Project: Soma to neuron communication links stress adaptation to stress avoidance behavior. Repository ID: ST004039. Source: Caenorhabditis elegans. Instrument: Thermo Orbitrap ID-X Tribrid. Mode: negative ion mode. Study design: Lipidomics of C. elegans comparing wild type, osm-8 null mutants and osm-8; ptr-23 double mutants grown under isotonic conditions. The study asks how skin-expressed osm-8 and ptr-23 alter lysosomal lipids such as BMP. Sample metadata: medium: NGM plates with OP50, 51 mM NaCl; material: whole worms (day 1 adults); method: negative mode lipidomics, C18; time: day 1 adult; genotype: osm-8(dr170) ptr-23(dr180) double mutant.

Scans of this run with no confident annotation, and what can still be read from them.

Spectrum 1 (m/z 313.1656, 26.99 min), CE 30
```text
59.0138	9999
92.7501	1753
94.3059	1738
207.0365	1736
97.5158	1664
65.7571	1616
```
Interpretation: Best ion formula, uncertain: C16H25O6-. A better scan would help confirm this. The spectrum may be mixed.
Fragment ions: 59.0138 C2H3O2-

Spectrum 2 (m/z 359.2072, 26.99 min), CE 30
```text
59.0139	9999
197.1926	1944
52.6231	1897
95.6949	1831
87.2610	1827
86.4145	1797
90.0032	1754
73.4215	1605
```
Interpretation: Best ion formula, uncertain: C18H31O7-. The spectrum may be mixed.

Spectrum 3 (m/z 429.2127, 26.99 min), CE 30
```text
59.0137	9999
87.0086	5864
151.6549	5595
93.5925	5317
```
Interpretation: Best ion formula, uncertain: C21H33O9-. The spectrum may be mixed.
Fragment ions: 59.0137 C2H3O2-; 87.0086 C3H3O3-

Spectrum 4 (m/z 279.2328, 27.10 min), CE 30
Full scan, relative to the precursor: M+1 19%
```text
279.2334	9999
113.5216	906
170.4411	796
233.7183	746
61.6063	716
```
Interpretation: Ion formula C18H31O2-; adduct and structure open. A better scan would help confirm this.

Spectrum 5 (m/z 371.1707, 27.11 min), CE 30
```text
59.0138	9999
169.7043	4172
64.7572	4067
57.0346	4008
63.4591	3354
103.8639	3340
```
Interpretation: Ion formula C18H27O8-; adduct and structure open. Some main peaks are unassigned, so the spectrum may be mixed. The spectrum may be mixed.

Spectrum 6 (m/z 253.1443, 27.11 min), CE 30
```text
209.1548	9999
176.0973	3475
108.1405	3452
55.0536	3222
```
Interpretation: Likely formula C14H22O4 ([M-H]-, ion C14H21O4-). The spectrum may be mixed.

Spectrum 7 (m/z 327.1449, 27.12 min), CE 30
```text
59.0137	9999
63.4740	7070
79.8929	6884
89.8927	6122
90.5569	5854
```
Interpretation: Best ion formula, uncertain: C16H23O7-. A better scan would help confirm this. Some main peaks are unassigned, so the spectrum may be mixed. The spectrum may be mixed.

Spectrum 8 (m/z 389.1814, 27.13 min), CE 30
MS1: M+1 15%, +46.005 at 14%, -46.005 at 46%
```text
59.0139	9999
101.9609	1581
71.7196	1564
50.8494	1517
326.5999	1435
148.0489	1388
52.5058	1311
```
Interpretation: Best ion formula, uncertain: C18H29O9-.
Fragment ions: 59.0139 C2H3O2-

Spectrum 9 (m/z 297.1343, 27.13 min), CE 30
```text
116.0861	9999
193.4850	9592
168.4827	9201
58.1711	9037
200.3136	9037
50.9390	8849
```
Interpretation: Best ion formula, uncertain: C15H21O6-. A better scan would help confirm this. Some main peaks are unassigned, so the spectrum may be mixed. The spectrum may be mixed.

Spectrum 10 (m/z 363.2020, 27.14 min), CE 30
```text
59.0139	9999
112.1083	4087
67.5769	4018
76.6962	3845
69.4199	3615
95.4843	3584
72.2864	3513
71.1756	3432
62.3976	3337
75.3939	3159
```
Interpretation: Ion formula C17H31O8-; adduct and structure open. A better scan would help confirm this. Some main peaks are unassigned, so the spectrum may be mixed. The spectrum may be mixed.

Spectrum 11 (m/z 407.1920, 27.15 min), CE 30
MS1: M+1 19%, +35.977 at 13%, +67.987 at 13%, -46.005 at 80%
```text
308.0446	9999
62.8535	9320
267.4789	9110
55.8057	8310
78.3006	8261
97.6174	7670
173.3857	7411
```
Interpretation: Best ion formula, uncertain: C18H31O10-. A better scan would help confirm this. Some main peaks are unassigned, so the spectrum may be mixed.

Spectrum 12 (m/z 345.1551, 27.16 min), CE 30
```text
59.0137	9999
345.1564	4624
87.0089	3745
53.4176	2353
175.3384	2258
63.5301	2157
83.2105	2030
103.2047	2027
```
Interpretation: Ion formula C16H25O8-; adduct and structure open. A better scan would help confirm this. The spectrum may be mixed.
Fragment ions: 59.0137 C2H3O2-; 87.0089 C3H3O3-; 345.1564 precursor

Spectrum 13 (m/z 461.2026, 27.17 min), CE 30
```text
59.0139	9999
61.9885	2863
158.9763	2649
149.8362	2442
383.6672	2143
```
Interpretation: Best ion formula, uncertain: C21H33O11-. A better scan would help confirm this. Some main peaks are unassigned, so the spectrum may be mixed. The spectrum may be mixed.

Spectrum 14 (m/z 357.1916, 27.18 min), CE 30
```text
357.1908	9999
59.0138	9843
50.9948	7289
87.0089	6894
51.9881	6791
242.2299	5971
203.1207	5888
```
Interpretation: Ion formula C18H29O7-; adduct and structure open. A better scan would help confirm this. The spectrum may be mixed.

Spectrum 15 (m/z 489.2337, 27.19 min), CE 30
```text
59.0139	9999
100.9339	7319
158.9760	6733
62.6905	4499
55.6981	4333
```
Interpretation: Best ion formula, uncertain: C23H37O11-. This ion alone may not settle the call. Some main peaks are unassigned, so the spectrum may be mixed. The spectrum may be mixed.

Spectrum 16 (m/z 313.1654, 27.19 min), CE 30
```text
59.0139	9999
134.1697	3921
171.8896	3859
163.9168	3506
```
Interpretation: Best ion formula, uncertain: C16H25O6-. The spectrum may be mixed.
